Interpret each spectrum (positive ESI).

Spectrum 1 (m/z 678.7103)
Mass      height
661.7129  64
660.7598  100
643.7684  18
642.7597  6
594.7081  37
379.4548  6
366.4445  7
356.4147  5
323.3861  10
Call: Ion formula probably C45H92NO2+. A better scan would help confirm this. It comes off at 4134 s.

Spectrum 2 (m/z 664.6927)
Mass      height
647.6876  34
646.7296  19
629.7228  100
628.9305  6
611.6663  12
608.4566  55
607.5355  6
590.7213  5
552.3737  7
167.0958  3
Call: Reads as inorganic or metal-containing ion. Confidence 0.80. It comes off at 4139 s.

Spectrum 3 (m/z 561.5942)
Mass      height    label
561.5944  100       precursor
543.5870  3         C39H75+ (loss of H2O)
505.5313  3         C35H69O+ (loss of C4H8)
477.5020  2         C33H65O+ (loss of C6H12)
463.4850  3         C32H63O+ (loss of C7H14)
421.4395  2         C29H57O+
393.4070  3         C27H53O+
379.3920  3         C26H51O+
351.3607  2         C24H47O+
337.3446  3         C23H45O+
309.3135  4         C21H41O+
307.3175  2
306.3140  9
295.2982  4         C20H39O+
292.2989  5
267.2675  3         C18H35O+
253.2514  4         C17H33O+
239.2357  2         C16H31O+
225.2203  3         C15H29O+
211.2050  2         C14H27O+
207.2099  2         C15H27+
183.1736  3         C12H23O+
179.1787  4         C13H23+
165.1630  9         C12H21+
155.1423  2         C10H19O+
151.1475  8         C11H19+
141.1269  3         C9H17O+
137.1319  10        C10H17+
125.1319  6         C9H17+
123.1163  20        C9H15+
113.0954  3         C7H13O+
111.1162  10        C8H15+
109.1005  16        C8H13+
99.0798   3         C6H11O+
97.1005   10        C7H13+
95.0848   10        C7H11+
Call: Ion formula probably C39H77O+. Confidence 0.57. It comes off at 4140 s.
Ranked candidates for C39H76O [M+H]+: nonatriacont-30-en-2-one, CCCCCCCCC=CCCCCCCCCCCCCCCCCCCCCCCCCCCCC(C)=O 35%; none of these 65%

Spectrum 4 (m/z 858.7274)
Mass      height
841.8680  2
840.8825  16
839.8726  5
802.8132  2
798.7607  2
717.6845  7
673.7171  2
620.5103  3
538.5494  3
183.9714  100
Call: Ion formula probably C50H101NO7P+. A better scan would help confirm this. Much of the strong signal is not assigned to this ion. It comes off at 4141 s.

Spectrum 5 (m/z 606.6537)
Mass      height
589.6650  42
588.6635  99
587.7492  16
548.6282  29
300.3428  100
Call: Reads as inorganic or metal-containing ion. Confidence 0.65. It comes off at 4142 s.

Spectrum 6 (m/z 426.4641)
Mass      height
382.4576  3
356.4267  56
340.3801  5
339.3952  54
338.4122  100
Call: Composition C28H60NO+; not identified further. A better scan would help confirm this. It comes off at 4144 s.

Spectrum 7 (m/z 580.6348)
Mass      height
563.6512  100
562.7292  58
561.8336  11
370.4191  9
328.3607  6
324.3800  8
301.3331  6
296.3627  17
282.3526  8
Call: Composition C39H82NO+; not identified further. A better scan would help confirm this. It comes off at 4146 s.

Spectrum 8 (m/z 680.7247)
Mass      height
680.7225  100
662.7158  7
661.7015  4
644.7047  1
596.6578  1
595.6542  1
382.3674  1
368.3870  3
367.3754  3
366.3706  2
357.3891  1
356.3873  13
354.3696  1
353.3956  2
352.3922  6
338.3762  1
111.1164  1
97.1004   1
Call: Reads as inorganic or metal-containing ion. A better scan would help confirm this. Confidence 0.72. It comes off at 4146 s.

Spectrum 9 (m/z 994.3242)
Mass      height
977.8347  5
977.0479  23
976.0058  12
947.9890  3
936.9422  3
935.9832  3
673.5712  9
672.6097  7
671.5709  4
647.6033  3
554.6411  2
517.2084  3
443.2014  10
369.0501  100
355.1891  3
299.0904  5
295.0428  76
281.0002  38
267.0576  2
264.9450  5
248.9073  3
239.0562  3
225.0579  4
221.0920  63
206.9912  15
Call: Reads as siloxane background ion. A better scan would help confirm this. Confidence 0.93. It comes off at 4150 s.

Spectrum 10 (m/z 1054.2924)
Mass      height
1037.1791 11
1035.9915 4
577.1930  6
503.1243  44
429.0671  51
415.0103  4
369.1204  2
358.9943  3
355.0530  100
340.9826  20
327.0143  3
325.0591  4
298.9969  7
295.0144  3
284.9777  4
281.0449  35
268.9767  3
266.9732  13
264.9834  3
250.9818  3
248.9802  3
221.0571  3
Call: Reads as siloxane background ion. A better scan would help confirm this. Confidence 0.93. It comes off at 4151 s.

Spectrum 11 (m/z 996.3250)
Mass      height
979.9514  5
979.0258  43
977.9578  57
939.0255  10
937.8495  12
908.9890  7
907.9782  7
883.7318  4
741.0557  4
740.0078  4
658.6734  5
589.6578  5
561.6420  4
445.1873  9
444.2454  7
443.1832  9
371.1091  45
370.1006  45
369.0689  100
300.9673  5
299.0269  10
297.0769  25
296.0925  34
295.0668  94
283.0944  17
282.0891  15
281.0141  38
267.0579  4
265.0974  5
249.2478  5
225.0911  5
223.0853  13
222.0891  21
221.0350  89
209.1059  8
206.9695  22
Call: Reads as siloxane background ion. A better scan would help confirm this. Confidence 0.93. It comes off at 4152 s.

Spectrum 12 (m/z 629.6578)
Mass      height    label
629.6600  100       precursor
611.6519  4
571.6105  1
251.2359  1         C17H31O+
233.2246  1         C17H29+
219.2106  1         C16H27+
209.1889  1         C14H25O+
205.1944  1         C15H25+
193.1953  1
191.1786  7         C14H23+
181.1580  1         C12H21O+
179.1783  1         C13H23+
177.1634  3         C13H21+
167.1424  13        C11H19O+
165.1628  2         C12H21+
163.1476  2         C12H19+
153.1266  1         C10H17O+
151.1474  4         C11H19+
149.1319  7         C11H17+
139.1475  1         C10H19+
139.1115  1         C9H15O+
137.1318  6         C10H17+
135.1165  3         C10H15+
125.1319  3         C9H17+
125.0956  5         C8H13O+
123.1163  15        C9H15+
121.1005  6         C9H13+
113.0953  1         C7H13O+
111.1162  5         C8H15+
111.0796  1         C7H11O+
109.1006  11        C8H13+
107.0850  3         C8H11+
99.1163   1         C7H15+
97.1006   4         C7H13+
97.0641   3         C6H9O+
95.0849   7         C7H11+
Call: Ion formula probably C44H85O+. Confidence 0.77. It comes off at 4157 s.

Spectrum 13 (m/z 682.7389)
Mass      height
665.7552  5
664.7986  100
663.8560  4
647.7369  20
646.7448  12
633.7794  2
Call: Reads as inorganic or metal-containing ion. Confidence 0.80. It comes off at 4160 s.

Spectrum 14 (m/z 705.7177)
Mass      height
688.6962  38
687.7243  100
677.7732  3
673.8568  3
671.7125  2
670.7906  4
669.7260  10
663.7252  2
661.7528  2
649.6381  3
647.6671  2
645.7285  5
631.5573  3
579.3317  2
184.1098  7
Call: Ion formula probably C46H93N2O2+. It comes off at 4161 s.

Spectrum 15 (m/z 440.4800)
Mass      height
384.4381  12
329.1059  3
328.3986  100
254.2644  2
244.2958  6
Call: Ion formula probably C29H62NO+. Much of the strong signal is not assigned to this ion. It comes off at 4174 s.

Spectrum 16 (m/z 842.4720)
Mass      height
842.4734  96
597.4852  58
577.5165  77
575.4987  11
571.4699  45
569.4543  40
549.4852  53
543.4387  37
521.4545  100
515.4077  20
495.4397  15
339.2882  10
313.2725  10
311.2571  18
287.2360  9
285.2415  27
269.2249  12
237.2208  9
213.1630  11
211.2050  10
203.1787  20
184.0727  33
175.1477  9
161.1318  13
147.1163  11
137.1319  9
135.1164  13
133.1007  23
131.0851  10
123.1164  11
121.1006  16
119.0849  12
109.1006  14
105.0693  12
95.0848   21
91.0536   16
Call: Fragments with one fitting formula: 161.1318 C12H17+, 147.1163 C11H15+, 137.1319 C10H17+, 135.1164 C10H15+, 133.1007 C10H13+, 131.0851 C10H11+, 123.1164 C9H15+, 121.1006 C9H13+, 119.0849 C9H11+, 109.1006 C8H13+, 105.0693 C8H9+, 95.0848 C7H11+, 91.0536 C7H7+. No confident formula. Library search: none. It comes off at 4175 s.

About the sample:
Sample origin: Homo sapiens
MS platform: LTQ Orbitrap Velos
Extract: MPLEx chloroform phase (lipids)
Method: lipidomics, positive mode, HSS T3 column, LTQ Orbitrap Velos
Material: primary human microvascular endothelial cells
Treatment: icMERS-CoV infection
Time: 36 h
Project: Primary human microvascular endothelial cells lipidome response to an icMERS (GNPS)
Tags: omics, lipidomics, MERS-CoV
Accession: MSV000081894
